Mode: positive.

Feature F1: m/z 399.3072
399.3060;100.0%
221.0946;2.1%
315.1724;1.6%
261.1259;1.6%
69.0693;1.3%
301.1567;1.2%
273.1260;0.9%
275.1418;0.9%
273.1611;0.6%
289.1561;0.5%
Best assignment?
The ion is C21H44NaO5+. Another ion of the same compound would help confirm this. It comes off at 11.2 min.

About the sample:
Source given for the study: environmental samples
Mass spectrometer: LTQ Orbitrap Elite
Material: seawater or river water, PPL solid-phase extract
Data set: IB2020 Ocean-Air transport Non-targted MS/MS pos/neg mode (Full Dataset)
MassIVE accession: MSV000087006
